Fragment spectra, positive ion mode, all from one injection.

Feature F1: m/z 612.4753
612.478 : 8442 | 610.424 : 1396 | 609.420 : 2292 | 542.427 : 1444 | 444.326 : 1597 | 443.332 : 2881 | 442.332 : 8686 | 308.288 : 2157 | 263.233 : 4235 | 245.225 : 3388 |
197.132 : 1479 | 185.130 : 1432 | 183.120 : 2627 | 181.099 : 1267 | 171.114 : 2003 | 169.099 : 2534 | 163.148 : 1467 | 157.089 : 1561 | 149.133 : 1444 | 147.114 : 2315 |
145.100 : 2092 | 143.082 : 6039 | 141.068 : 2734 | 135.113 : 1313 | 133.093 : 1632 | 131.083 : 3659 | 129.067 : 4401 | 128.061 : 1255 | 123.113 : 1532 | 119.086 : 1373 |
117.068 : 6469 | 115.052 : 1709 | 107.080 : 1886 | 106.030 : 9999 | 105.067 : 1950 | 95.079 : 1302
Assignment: By mass alone: 149.133 C11H17+, 119.086 C9H11+, 107.080 C3H11N2O2+. Observed at 544 s.

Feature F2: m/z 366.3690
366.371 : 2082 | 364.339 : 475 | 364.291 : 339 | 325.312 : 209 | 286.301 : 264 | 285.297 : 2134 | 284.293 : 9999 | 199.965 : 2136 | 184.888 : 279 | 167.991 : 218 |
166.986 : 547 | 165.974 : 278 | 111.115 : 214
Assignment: Tentative formulas, best first: C24H48NO+ (28% of fragment height). Observed at 547 s.

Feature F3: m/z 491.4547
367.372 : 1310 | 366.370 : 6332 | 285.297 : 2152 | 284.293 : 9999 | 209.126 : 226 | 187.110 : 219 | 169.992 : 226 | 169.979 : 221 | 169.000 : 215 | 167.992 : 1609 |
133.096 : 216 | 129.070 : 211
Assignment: Tentative formulas, best first: C31H59N2O2+ (48% of fragment height). Top candidate: [M+H]+ of C31H58N2O2. Assuming C31H59N2O2+: fragments: 366.370 C24H48NO+, 284.293 C18H38NO+. Observed at 553 s.

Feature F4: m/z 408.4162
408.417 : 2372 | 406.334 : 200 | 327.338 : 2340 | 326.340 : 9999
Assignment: Tentative formulas, best first: C27H54NO+ (34% of fragment height). Observed at 554 s.

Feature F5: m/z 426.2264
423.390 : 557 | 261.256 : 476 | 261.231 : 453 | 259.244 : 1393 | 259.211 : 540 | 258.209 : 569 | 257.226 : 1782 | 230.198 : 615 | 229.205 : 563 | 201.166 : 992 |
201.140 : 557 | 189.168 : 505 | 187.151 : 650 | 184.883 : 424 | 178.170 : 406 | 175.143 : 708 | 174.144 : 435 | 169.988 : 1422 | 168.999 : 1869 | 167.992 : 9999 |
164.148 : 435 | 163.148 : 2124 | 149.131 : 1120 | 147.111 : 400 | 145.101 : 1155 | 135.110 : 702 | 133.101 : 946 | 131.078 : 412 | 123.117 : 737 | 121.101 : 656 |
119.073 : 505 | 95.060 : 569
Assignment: By mass alone: 163.148 C12H19+, 133.101 C10H13+, 123.117 C9H15+. Observed at 561 s.

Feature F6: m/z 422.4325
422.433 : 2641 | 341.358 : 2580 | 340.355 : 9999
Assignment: [M+H]+ of C28H55NO; probably N-cyclohexyldocosanamide, CCCCCCCCCCCCCCCCCCCCCC(=O)NC1CCCCC1 or a near isomer. Likely class: Fatty Acyls. Observed at 569 s.
Chance of each structure for C28H55NO [M+H]+: 74% N-cyclohexyldocosanamide, CCCCCCCCCCCCCCCCCCCCCC(=O)NC1CCCCC1; 26% not listed
Peaks: m/z 422.433 C28H56NO+ (precursor); m/z 340.355 C22H46NO+ loss of C6H10

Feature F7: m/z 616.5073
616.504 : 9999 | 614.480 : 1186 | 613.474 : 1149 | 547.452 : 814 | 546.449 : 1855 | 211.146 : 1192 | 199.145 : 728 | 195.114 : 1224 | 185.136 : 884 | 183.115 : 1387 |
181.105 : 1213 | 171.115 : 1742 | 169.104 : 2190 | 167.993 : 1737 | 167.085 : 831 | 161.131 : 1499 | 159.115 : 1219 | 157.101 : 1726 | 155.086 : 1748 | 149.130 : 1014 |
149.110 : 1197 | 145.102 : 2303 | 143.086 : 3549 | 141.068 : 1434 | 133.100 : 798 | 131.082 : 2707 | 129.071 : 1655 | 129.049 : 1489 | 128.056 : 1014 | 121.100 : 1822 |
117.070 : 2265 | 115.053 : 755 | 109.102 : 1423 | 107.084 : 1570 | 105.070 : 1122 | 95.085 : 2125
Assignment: By mass alone: 157.101 C12H13+, 155.086 C12H11+, 145.102 C11H13+, 143.086 C11H11+, 129.071 C10H9+, 109.102 C8H13+, 95.085 C7H11+. Observed at 569 s.

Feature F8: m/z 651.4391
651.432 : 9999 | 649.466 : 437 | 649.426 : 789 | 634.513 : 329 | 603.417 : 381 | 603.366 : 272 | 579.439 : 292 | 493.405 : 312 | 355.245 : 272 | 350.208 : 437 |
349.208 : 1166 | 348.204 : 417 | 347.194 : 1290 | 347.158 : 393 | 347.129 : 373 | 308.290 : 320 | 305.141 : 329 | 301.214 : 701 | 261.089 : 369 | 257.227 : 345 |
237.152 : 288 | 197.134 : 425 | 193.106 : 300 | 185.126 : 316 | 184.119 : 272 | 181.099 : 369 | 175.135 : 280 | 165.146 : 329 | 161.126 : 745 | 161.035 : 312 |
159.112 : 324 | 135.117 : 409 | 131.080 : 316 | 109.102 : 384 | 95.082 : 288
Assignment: By mass alone: 131.080 C5H11N2O2+, 109.102 C8H13+. Observed at 591 s.

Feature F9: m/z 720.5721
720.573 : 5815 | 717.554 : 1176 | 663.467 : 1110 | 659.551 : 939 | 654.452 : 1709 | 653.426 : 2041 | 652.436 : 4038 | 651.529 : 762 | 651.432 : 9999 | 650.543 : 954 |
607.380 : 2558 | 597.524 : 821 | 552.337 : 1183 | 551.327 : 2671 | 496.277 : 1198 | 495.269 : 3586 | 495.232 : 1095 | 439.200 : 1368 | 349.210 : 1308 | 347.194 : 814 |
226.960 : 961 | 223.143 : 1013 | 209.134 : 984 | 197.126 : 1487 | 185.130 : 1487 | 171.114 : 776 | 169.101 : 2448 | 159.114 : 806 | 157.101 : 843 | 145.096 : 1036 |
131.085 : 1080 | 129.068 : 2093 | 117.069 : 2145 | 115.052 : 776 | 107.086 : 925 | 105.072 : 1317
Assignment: By mass alone: 169.101 C13H13+, 157.101 C12H13+, 145.096 C6H13N2O2+, 107.086 C8H11+. Observed at 595 s.

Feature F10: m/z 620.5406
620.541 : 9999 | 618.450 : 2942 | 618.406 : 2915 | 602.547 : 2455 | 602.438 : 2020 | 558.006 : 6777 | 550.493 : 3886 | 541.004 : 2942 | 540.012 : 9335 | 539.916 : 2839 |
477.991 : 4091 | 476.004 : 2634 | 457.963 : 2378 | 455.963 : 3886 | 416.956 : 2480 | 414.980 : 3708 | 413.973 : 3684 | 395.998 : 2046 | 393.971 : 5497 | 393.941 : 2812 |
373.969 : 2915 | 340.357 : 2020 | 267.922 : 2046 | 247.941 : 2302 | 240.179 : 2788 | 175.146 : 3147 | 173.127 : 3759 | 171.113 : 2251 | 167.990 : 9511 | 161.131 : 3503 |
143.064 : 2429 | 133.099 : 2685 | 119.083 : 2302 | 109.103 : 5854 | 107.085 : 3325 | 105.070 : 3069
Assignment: By mass alone: 105.070 C8H9+. Observed at 600 s.

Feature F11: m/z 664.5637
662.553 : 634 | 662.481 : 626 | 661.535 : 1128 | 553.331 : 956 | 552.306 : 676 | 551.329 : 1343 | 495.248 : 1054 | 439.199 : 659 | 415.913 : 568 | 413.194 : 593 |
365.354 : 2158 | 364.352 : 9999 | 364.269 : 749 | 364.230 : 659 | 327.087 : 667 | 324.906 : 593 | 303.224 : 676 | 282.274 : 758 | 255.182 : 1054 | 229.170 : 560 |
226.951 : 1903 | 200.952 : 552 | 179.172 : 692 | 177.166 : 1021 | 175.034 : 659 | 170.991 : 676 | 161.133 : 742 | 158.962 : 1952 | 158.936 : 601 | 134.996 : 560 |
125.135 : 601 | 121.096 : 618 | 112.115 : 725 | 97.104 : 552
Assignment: By mass alone: 161.133 C12H17+, 121.096 C4H13N2O2+. Observed at 601 s.

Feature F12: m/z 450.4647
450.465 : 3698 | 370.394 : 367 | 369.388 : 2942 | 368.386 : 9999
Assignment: Ion C30H60NO+, likely [M+H]+ of C30H59NO; structure open. Observed at 602 s.
Chance of each structure for C30H59NO [M+H]+: 10% CCCCCCCCCCCCCCCCCCCCCCCC(=O)NC1CCCCC1 (in silico); 90% not listed
Peaks: m/z 450.465 C30H60NO+ (precursor); m/z 368.386 C24H50NO+ loss of C6H10

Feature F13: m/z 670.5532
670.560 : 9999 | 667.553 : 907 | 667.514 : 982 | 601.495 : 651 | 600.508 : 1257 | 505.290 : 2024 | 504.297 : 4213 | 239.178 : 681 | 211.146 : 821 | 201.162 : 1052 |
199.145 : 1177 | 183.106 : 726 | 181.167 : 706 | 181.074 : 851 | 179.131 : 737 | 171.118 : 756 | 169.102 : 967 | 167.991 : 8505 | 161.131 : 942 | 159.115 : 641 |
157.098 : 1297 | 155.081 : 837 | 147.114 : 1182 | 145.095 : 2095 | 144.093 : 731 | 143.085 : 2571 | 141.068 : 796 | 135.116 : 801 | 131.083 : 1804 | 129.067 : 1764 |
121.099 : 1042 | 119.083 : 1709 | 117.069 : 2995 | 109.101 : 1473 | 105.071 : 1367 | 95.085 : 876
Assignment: By mass alone: 105.071 C8H9+, 95.085 C7H11+. Observed at 603 s.

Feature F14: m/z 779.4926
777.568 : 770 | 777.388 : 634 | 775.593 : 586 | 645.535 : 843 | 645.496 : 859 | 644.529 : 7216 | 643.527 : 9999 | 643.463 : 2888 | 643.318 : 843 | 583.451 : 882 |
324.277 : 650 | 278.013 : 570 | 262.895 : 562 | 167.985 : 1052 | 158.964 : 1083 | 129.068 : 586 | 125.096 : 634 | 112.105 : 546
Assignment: Ion formula probably C42H77KO8P+. Another ion of the same compound would help confirm this. Observed at 619 s.
Peaks: m/z 129.068 C10H9+; m/z 125.096 C8H13O+

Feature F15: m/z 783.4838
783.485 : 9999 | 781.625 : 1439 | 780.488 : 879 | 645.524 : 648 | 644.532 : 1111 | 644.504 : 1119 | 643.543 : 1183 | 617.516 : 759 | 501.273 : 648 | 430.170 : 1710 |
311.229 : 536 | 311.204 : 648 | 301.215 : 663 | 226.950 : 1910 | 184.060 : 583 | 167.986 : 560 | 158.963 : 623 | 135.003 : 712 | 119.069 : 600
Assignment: Ion formula probably C44H73NaO8P+. Another ion of the same compound would help confirm this. Observed at 626 s.

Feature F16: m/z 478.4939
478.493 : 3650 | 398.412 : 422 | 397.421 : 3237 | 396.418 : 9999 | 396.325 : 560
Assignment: Ion formula probably C32H64NO+. Likely class: Fatty Acyls. Observed at 646 s.
Chance of each structure for C32H63NO [M+H]+: 10% CCCCCCCCCCCCCCCCCCCCCCCCCC(=O)NC1CCCCC1 (in silico); 90% not listed
Peaks: m/z 478.493 C32H64NO+ (precursor); m/z 396.418 C26H54NO+ loss of C6H10

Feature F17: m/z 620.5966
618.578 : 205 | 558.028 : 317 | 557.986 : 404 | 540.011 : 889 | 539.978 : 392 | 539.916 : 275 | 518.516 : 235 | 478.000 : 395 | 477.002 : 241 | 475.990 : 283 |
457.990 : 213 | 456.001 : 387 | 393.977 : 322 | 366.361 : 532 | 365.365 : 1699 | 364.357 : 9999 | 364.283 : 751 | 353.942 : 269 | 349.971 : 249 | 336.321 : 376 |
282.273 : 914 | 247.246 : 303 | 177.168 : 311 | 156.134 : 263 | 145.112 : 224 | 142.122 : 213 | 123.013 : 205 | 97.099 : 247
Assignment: Ion formula probably C40H78NO3+. Another ion of the same compound would help confirm this. Observed at 677 s.
Peaks: m/z 364.357 C24H46NO+

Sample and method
Source given for the study: animalia
MS platform: maXis
Preparation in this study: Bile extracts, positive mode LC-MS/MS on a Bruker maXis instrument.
Method: positive mode LC-MS/MS, maXis
Material: bile
Dataset: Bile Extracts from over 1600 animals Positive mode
Tags: Bile Acids, Animals, Bile Salts
MassIVE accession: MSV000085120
